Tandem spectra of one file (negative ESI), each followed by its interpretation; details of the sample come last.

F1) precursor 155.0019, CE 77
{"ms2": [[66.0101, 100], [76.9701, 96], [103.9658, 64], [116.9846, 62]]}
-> Ion formula probably C3H7O5S-. This scan alone may not settle the call. RT 19.0 min.

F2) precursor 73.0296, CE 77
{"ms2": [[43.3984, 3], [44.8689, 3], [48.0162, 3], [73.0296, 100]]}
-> The ion is C3H5O2-. This scan alone may not settle the call. RT 19.0 min.

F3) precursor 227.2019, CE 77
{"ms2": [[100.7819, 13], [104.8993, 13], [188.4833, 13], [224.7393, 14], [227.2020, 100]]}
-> The ion is C14H27O2-. This scan alone may not settle the call. RT 19.0 min.

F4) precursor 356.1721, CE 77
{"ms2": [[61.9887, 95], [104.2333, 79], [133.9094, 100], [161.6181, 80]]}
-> Ion formula probably C17H26NO7-. This scan alone may not settle the call. Much of the strong signal is not assigned to this ion. RT 19.0 min.

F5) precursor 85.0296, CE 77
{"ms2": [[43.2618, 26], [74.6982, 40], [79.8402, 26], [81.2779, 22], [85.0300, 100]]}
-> The ion is C4H5O2-. This scan alone may not settle the call. Much of the strong signal is not assigned to this ion. RT 19.0 min.

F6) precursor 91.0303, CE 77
{"ms2": [[50.0036, 37, "C3N- (loss of C2H3N)"], [64.0197, 12, "C4H2N- (loss of HCN)"], [70.3980, 7], [91.0303, 100, "C5H3N2- (precursor)"]]}
-> Likely formula C5H4N2 ([M-H]-, ion C5H3N2-). Confidence 0.98. RT 19.0 min.
Ranked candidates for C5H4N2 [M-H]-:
Pyrrole-2-carbonitrile, N#Cc1ccc[nH]1 (0.11)
1H-pyrrole-3-carbonitrile, N#Cc1cc[nH]c1 (0.07)
pent-2-enedinitrile, N#CC=CCC#N (0.03)
none of these (0.79)

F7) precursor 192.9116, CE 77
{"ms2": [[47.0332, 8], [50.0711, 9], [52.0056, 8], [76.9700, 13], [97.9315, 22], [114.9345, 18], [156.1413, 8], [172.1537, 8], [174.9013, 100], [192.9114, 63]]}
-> Reads as inorganic or metal-containing ion. This scan alone may not settle the call. Confidence 0.78. RT 19.0 min.

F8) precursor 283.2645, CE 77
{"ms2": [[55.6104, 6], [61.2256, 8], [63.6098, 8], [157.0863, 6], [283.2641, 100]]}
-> Ion formula probably C18H35O2-. This scan alone may not settle the call. RT 19.0 min.

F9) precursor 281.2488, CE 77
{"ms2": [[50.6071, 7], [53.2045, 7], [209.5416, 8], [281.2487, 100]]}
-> Ion formula probably C18H33O2-. This scan alone may not settle the call. RT 19.0 min.

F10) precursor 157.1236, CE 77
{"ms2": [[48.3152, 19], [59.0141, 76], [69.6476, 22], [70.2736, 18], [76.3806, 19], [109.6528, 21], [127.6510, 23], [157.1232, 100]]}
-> The ion is C9H17O2-. This scan alone may not settle the call. The spectrum may be mixed. RT 19.0 min.

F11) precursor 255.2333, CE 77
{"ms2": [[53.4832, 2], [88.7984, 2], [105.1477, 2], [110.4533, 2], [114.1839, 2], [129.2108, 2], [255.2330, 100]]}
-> Ion formula probably C16H31O2-. This scan alone may not settle the call. RT 19.0 min.

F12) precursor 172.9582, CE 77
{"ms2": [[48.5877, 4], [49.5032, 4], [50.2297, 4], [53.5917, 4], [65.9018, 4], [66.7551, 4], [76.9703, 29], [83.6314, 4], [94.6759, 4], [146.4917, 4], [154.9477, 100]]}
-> Reads as inorganic or metal-containing ion. This scan alone may not settle the call. Confidence 0.78. RT 19.0 min.

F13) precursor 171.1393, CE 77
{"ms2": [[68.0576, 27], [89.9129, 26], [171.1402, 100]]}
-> Ion formula probably C10H19O2-. This scan alone may not settle the call. RT 19.0 min.

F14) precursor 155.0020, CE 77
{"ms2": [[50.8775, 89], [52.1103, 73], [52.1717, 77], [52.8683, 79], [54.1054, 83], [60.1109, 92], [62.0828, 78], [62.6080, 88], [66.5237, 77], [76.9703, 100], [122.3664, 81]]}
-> The ion is C3H7O5S-. This scan alone may not settle the call. Much of the strong signal is not assigned to this ion. RT 19.0 min.

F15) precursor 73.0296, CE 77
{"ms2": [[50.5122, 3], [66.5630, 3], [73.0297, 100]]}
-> The ion is C3H5O2-. This scan alone may not settle the call. RT 19.0 min.

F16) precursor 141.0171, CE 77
{"ms2": [[46.7319, 2], [47.7060, 2], [58.3792, 3], [59.0140, 100, "C2H3O2- (loss of C2H3NaO2)"], [64.7271, 2], [68.0416, 2], [73.3822, 2]]}
-> Ion formula probably C4H6NaO4-. This ion alone may not settle the call. Confidence 0.87. RT 19.0 min.

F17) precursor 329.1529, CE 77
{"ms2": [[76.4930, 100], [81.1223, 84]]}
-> Ion formula probably C17H26ClO4-. This scan alone may not settle the call. Much of the strong signal is not assigned to this ion. RT 19.0 min.

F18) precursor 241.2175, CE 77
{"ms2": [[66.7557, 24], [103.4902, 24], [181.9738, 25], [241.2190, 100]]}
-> Ion formula probably C15H29O2-. This scan alone may not settle the call. The spectrum may be mixed. RT 19.0 min.

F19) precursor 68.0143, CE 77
{"ms2": [[42.1459, 9], [50.0036, 77, "C3N- (loss of H2O)"], [56.4724, 11], [68.0143, 100, "C3H2NO- (precursor)"]]}
-> Likely formula C3H3NO ([M-H]-, ion C3H2NO-). This scan alone may not settle the call. Confidence 0.86. RT 19.0 min.

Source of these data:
Organism or sample type: Escherichia coli
Acquired on: Thermo Orbitrap Exploris 240
This injection: dose: 4x MIC; material: bacterial cell pellet; time: 0 h; strain: clinical isolate
Project: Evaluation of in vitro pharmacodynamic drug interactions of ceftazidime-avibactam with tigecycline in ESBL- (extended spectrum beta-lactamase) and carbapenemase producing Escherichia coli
